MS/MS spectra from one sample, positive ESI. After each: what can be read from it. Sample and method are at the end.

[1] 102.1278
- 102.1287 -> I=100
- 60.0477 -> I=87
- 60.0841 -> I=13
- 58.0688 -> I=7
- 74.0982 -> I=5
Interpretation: Best ion formula, uncertain: C6H16N+. Elutes at 74 s.

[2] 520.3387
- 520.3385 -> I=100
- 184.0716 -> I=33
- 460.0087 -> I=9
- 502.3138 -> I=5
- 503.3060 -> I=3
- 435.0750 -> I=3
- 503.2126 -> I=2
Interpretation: Ion formula C26H51NO7P+; adduct and structure open. This scan alone may not settle the call. Elutes at 76 s.

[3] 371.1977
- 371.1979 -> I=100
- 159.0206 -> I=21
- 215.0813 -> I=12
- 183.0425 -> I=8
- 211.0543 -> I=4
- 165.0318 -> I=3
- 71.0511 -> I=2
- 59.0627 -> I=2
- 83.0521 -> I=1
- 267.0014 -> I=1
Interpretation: Reads as metal adduct ion. Confidence 0.51. Elutes at 78 s.

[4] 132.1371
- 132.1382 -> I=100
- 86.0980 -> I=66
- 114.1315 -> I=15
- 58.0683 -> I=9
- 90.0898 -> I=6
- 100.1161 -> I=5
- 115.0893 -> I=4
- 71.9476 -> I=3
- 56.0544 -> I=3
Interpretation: Best ion formula, uncertain: C7H18NO+. This scan alone may not settle the call. Elutes at 79 s.

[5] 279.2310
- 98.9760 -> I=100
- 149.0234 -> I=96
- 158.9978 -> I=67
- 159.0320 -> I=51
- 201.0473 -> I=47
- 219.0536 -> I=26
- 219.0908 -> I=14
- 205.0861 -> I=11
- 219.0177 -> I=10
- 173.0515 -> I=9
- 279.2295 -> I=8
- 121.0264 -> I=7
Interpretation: Best ion formula, uncertain: C18H31O2+. The call may need more than this one scan. Much of the strong signal is not assigned to this ion. Elutes at 80 s.

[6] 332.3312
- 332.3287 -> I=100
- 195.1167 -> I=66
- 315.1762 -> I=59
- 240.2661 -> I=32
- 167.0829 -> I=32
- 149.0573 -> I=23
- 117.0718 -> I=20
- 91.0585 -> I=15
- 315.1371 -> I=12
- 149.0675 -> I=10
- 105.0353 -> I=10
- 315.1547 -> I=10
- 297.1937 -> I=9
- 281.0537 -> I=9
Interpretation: Best ion formula, uncertain: C23H42N+. Much of the strong signal is not assigned to this ion. Elutes at 80 s.

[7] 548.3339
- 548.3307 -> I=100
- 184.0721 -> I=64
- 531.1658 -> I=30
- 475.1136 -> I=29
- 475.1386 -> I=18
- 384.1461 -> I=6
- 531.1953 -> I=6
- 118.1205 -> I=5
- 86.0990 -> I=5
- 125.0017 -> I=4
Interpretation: Best ion formula, uncertain: C27H51NO8P+. Elutes at 80 s.

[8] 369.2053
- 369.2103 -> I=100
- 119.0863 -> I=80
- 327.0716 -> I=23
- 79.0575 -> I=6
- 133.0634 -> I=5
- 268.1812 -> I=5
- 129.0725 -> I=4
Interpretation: Tentative formulas, best first: C24H25N4+ (score 0.10, explains 56%). Small ions: 119.0863 C9H11+. Elutes at 82 s.

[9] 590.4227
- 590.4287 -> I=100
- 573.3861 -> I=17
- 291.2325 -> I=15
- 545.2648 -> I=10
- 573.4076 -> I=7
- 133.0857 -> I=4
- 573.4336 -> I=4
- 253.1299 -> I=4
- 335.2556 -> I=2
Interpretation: Best ion formula, uncertain: C31H60NO9+. This scan alone may not settle the call. Elutes at 83 s.

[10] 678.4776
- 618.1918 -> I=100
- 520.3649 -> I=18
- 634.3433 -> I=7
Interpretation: Best ion formula, uncertain: C35H68NO11+. This scan alone may not settle the call. Elutes at 84 s.

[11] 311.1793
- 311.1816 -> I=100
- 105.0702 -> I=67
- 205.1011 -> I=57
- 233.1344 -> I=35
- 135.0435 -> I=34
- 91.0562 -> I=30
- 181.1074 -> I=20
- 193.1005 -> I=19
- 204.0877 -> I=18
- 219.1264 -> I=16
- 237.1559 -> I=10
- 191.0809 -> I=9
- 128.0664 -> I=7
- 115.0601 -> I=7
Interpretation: Precursor loses C6H6 to 233.1344. Small ions: 105.0702 C8H9+. Elutes at 85 s.

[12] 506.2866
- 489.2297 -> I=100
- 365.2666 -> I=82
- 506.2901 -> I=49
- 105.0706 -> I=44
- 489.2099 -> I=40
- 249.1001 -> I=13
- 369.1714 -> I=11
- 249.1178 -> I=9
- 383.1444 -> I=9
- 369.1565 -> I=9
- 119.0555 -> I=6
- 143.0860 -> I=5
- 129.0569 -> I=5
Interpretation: Best ion formula, uncertain: C24H45NO8P+. Elutes at 85 s.

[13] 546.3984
- 546.4023 -> I=100 "C29H56NO8+ (precursor)"
- 529.3757 -> I=36 "C29H53O8+ (NH3 lost)"
- 426.1583 -> I=11
- 403.2352 -> I=7 "C20H35O8+"
- 291.2334 -> I=7 "C19H31O2+"
- 184.0755 -> I=4 "C12H10NO+"
- 317.1858 -> I=4
- 427.1687 -> I=3
- 335.2657 -> I=2
- 165.0925 -> I=2
- 486.0984 -> I=2
- 424.1592 -> I=2
- 100.1141 -> I=2
- 247.2028 -> I=1
Interpretation: C29H56NO8+; most likely C29H52O8 as [M+NH4]+. No structure assigned. This scan alone may not settle the call. Confidence 0.91. Elutes at 86 s.
Possible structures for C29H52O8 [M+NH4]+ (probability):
  CCCCCCC(C)(C)c1ccc(OCCOCCOCCOCCOCCOCCOCCO)cc1, p=0.28
  CCCCCCCCCc1ccc(OCCOCCOCCOCCOCCOCCOCCO)cc1, p=0.13
  CCC(C)CCC(CC)c1ccc(OCCOCCOCCOCCOCCOCCOCCO)cc1, p=0.04
  CC(C)CCCCCCc1ccc(OCCOCCOCCOCCOCCOCCOCCO)cc1, p=0.04
  none of these, p=0.51

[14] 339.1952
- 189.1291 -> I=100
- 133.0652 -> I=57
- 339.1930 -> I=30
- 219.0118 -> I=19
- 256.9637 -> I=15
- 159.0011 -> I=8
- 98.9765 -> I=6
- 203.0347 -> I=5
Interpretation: Unknown. Elutes at 90 s.

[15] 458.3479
- 458.3467 -> I=100 "C25H48NO6+ (precursor)"
- 441.3190 -> I=59 "C25H45O6+ (NH3 lost)"
- 119.0880 -> I=15
- 315.1967 -> I=15
- 291.2325 -> I=14
- 165.0894 -> I=4
- 147.0760 -> I=3
Interpretation: C25H48NO6+; most likely C25H44O6 as [M+NH4]+. No structure assigned. This scan alone may not settle the call. Confidence 0.82. Elutes at 91 s.
Possible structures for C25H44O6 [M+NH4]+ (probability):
  CCCCCCC(C)(C)c1ccc(OCCOCCOCCOCCOCCO)cc1, p=0.40
  CCCCCCCCCc1ccc(OCCOCCOCCOCCOCCO)cc1, p=0.05
  CCC(C)CCC(CC)c1ccc(OCCOCCOCCOCCOCCO)cc1, p=0.03
  CCCCCC(C)(CC)c1ccc(OCCOCCOCCOCCOCCO)cc1, p=0.03
  none of these, p=0.49

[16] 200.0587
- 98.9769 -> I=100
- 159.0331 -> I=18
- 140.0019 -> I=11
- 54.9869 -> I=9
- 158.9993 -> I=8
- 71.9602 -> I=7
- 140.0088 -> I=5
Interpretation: Likely calcium adduct ion: CaC7H14NO3+. Confidence 0.58. Elutes at 92 s.

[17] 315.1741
- 117.0701 -> I=100 "C9H9+"
- 315.1753 -> I=38 "C23H23O+ (precursor)"
- 91.0566 -> I=18
- 115.0544 -> I=13 "C9H7+"
- 193.0992 -> I=4
Interpretation: Best ion formula, uncertain: C23H23O+. Confidence 0.78. Elutes at 93 s.

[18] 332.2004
- 117.0707 -> I=100 "C9H9+"
- 315.1741 -> I=99 "C23H23O+ (NH3 lost)"
- 91.0560 -> I=15
- 115.0549 -> I=11 "C9H7+"
- 332.1991 -> I=6 "C23H26NO+ (precursor)"
Interpretation: Best ion formula, uncertain: C23H26NO+. Confidence 0.88. Elutes at 93 s.

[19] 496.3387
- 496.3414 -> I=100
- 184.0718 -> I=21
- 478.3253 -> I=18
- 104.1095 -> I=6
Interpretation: Best ion formula, uncertain: C24H51NO7P+. This scan alone may not settle the call. Elutes at 94 s.

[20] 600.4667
- 600.4632 -> I=100 "C30H66NO10+ (precursor)"
- 415.2560 -> I=16 "C18H39O10+"
- 583.4388 -> I=11 "C30H63O10+ (NH3 lost)"
- 133.0856 -> I=8 "C6H13O3+"
- 415.2392 -> I=4
- 89.0604 -> I=2 "C4H9O2+"
- 583.4168 -> I=1
- 518.3289 -> I=1
- 371.2340 -> I=1
- 177.1079 -> I=1
Interpretation: Likely Polidocanol, CCCCCCCCCCCCOCCOCCOCCOCCOCCOCCOCCOCCOCCO or a close isomer (C30H62O10, [M+NH4]+). Likely class: Organooxygen compounds. Confidence 0.82. Elutes at 94 s.
Possible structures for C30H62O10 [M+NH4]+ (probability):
  Polidocanol, CCCCCCCCCCCCOCCOCCOCCOCCOCCOCCOCCOCCOCCO, p=0.82
  none of these, p=0.18

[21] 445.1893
- 445.1897 -> I=100 "C22H29N4O4S+ (precursor)"
- 389.1288 -> I=13 "C18H21N4O4S+ (C4H8 lost)"
- 223.0513 -> I=11 "C13H7N2O2+"
- 128.9587 -> I=2
Interpretation: Best ion formula, uncertain: C22H29N4O4S+. Confidence 0.56. Elutes at 99 s.

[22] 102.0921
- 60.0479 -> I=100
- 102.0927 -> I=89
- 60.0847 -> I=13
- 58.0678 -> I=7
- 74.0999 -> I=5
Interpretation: Best ion formula, uncertain: C5H12NO+. Elutes at 102 s.

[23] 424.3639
- 407.3379 -> I=100 "C22H47O6+ (NH3 lost)"
- 239.1483 -> I=95 "C10H23O6+"
- 424.3630 -> I=87 "C22H50NO6+ (precursor)"
- 133.0866 -> I=22
- 89.0601 -> I=13
- 151.0932 -> I=12
- 407.2588 -> I=10
- 237.1140 -> I=4
- 213.2263 -> I=4
Interpretation: Likely Laureth-5, CCCCCCCCCCCCOCCOCCOCCOCCOCCO or a close isomer (C22H46O6, [M+NH4]+). Likely class: Organooxygen compounds. Confidence 0.77. Elutes at 103 s.
Possible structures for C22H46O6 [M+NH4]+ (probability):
  Laureth-5, CCCCCCCCCCCCOCCOCCOCCOCCOCCO, p=0.77
  CCCCCCCCCCC(C)OCCOCCOCCOCCOCCO, p=0.04
  none of these, p=0.19

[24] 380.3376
- 363.3125 -> I=100 "C20H43O5+ (NH3 lost)"
- 195.1224 -> I=34 "C8H19O5+"
- 320.1942 -> I=20
- 89.0609 -> I=10
- 251.0470 -> I=8
- 133.0873 -> I=6
- 107.0724 -> I=5
- 307.2689 -> I=4
Interpretation: Likely 3,6,9,12-Tetraoxatetracosan-1-ol, CCCCCCCCCCCCOCCOCCOCCOCCO or a close isomer (C20H42O5, [M+NH4]+). Likely class: Organooxygen compounds. Confidence 0.75. Elutes at 106 s.
Possible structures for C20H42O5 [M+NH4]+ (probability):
  3,6,9,12-Tetraoxatetracosan-1-ol, CCCCCCCCCCCCOCCOCCOCCOCCO, p=0.75
  2-[2-[2-[2-(3-methylundecoxy)ethoxy]ethoxy]ethoxy]ethanol, CCCCCCCCC(C)CCOCCOCCOCCOCCO, p=0.04
  none of these, p=0.21

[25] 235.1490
- 220.1246 -> I=100 "C17H16+•"
- 235.1477 -> I=80 "C18H19+ (precursor)"
- 179.1037 -> I=27
- 151.0766 -> I=25
- 57.0713 -> I=15
- 218.1072 -> I=15
- 219.1158 -> I=11 "C17H15+ (CH4 lost)"
Interpretation: Best ion formula, uncertain: C18H19+. This scan alone may not settle the call. Confidence 0.60. Elutes at 110 s.

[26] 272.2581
- 254.2493 -> I=100 "C16H32NO+ (H2O lost)"
- 272.2578 -> I=92 "C16H34NO2+ (precursor)"
- 255.2304 -> I=75 "C16H31O2+ (NH3 lost)"
- 237.2197 -> I=31 "C16H29O+ (H2O + NH3 lost)"
- 219.2139 -> I=25
- 255.2005 -> I=24
- 237.1480 -> I=12
- 237.1892 -> I=10
- 219.1715 -> I=8
- 212.1639 -> I=8
- 83.0901 -> I=7
- 88.1160 -> I=7
- 97.1012 -> I=6 "C7H13+"
- 237.2344 -> I=6
Interpretation: C16H34NO2+; most likely C16H33NO2 as [M+H]+. No structure assigned. Likely class: Fatty Acyls. Confidence 0.76. Elutes at 111 s.

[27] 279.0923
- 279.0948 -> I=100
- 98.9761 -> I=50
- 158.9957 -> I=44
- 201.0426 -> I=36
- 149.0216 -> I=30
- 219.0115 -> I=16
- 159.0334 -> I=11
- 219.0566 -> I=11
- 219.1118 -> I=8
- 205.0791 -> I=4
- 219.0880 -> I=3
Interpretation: Ion formula C18H16OP+; adduct and structure open. Much of the strong signal is not assigned to this ion. Elutes at 111 s.

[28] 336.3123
- 319.2867 -> I=100 "C18H39O4+ (NH3 lost)"
- 151.0984 -> I=23
- 169.1581 -> I=10 "C11H21O+"
- 89.0611 -> I=9
Interpretation: Tentatively Triethylene Glycol Monododecyl Ether, CCCCCCCCCCCCOCCOCCOCCO or a related isomer (C18H38O4, [M+NH4]+). This scan alone may not settle the call. Confidence 0.62. Elutes at 113 s.
Possible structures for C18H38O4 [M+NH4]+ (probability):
  Triethylene Glycol Monododecyl Ether, CCCCCCCCCCCCOCCOCCOCCO, p=0.47
  2-[2-[2-(10-methylundecoxy)ethoxy]ethoxy]ethanol, CC(C)CCCCCCCCCOCCOCCOCCO, p=0.05
  2-[2-[2-(3-methylundecoxy)ethoxy]ethoxy]ethanol, CCCCCCCCC(C)CCOCCOCCOCCO, p=0.03
  2-[2-[2-(9-methylundecoxy)ethoxy]ethoxy]ethanol, CCC(C)CCCCCCCCOCCOCCOCCO, p=0.03
  none of these, p=0.42

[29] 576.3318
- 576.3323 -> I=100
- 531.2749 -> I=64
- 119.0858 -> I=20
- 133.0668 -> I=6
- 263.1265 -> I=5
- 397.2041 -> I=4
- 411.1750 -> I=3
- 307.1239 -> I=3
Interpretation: Precursor loses C2H7N to 531.2749. Small ions: 119.0858 C9H11+. Elutes at 116 s.

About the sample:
Species: Homo sapiens
Material: white adipose tissue
Treatment: vehicle control (untreated)
Method: positive ion mode
Dataset: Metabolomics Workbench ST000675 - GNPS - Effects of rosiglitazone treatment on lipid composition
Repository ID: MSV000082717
